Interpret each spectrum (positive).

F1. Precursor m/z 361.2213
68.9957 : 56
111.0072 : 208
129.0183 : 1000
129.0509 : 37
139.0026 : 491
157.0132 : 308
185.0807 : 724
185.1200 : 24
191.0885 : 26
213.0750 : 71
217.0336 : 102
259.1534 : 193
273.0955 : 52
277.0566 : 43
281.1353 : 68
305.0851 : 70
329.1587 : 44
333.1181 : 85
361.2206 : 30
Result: Likely Tributyl citrate, CCCCOC(=O)CC(O)(CC(=O)OCCCC)C(=O)OCCCC (C18H32O7, [M+H]+). Class: Carboxylic acids and derivatives. Estimated probability 0.76. Elutes at 5.3 min.
Peaks:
  361.2206: C18H33O7+ precursor
  259.1534: C13H23O5+ (loss of C5H10O2)
  185.0807: C9H13O4+ (loss of C9H20O3)
  157.0132: C6H5O5+
  129.0183: C5H5O4+
  111.0072: C5H3O3+
Candidates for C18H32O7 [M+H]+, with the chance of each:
  76% Tributyl citrate, CCCCOC(=O)CC(O)(CC(=O)OCCCC)C(=O)OCCCC
  5% dibutyl 2-(1-butylperoxyethenyl)-2-hydroxybutanedioate, C=C(OOCCCC)C(O)(CC(=O)OCCCC)C(=O)OCCCC
  4% tris(2-methylpropyl) 2-hydroxypropane-1,2,3-tricarboxylate, CC(C)COC(=O)CC(O)(CC(=O)OCC(C)C)C(=O)OCC(C)C
  15% none of these

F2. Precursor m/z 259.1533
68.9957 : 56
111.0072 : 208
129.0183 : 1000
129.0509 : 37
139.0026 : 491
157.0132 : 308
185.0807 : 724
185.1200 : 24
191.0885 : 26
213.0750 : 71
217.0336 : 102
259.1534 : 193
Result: By mass alone: 129.0183 C5H5O4+. Elutes at 5.3 min.

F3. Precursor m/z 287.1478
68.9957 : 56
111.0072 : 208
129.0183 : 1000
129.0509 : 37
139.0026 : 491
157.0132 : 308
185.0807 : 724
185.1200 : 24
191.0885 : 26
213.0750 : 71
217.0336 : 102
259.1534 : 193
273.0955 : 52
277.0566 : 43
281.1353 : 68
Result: C14H23O6+; most likely C14H22O6 as [M+H]+. No structure assigned. Estimated probability 0.83. Elutes at 5.3 min.
Peaks:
  259.1534: C13H23O5+ (loss of CO)
  213.0750: C10H13O5+ (loss of C4H10O)
  185.0807: C9H13O4+ (loss of C5H10O2)
  157.0132: C6H5O5+ (loss of C8H18O)
  129.0183: C5H5O4+ (loss of C9H18O2)
  111.0072: C5H3O3+ (loss of C9H20O3)

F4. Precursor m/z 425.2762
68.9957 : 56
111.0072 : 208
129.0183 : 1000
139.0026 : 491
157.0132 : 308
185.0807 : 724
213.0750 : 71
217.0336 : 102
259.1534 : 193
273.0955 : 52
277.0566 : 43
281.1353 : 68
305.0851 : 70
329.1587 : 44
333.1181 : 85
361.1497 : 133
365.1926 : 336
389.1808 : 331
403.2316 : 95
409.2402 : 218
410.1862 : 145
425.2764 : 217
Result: By mass alone: 157.0132 C6H5O5+, 129.0183 C5H5O4+, 111.0072 C5H3O3+. Elutes at 5.3 min.

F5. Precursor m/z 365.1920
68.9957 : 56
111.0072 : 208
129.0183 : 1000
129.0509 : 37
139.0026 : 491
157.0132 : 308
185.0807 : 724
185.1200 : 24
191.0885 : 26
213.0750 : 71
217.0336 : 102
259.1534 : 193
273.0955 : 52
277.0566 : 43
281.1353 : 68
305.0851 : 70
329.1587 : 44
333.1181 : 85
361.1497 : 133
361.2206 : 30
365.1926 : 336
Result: By mass alone: 157.0132 C6H5O5+, 129.0183 C5H5O4+, 111.0072 C5H3O3+. Elutes at 5.3 min.

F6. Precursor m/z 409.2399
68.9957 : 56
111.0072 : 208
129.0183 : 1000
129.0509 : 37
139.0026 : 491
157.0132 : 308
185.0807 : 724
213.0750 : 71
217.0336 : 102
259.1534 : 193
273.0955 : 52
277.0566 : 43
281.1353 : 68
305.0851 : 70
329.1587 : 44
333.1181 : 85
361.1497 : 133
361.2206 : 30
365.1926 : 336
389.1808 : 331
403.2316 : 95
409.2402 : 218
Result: By mass alone: 157.0132 C6H5O5+, 129.0183 C5H5O4+, 111.0072 C5H3O3+. Elutes at 5.3 min.

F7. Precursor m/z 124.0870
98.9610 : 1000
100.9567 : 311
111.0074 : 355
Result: Best ion formula, uncertain: C6H10N3+. Much of the strong signal is not assigned to this ion. Elutes at 5.5 min.

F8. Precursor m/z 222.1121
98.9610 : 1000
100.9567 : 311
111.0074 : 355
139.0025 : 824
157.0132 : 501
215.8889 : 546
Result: Best ion formula, uncertain: C12H16NO3+. Much of the strong signal is not assigned to this ion. Elutes at 5.5 min.

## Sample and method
Instrument: SYNAPT G2-Si
Study design: A study evaluating ion mobility spectrometry for improving constitutional assignment of natural products. Mixtures and pure injections of 20 commercial standards were acquired in DIA, DDA, HDDIA and HDDDA modes.
This injection: method: SYNAPT G2-Si, ion mobility LC-MS; run type: blank
Data set: Evaluation of Ion Mobility Spectrometry for Improving Constitutional Assignment in Natural Products Mixtures
Keywords: Natural products
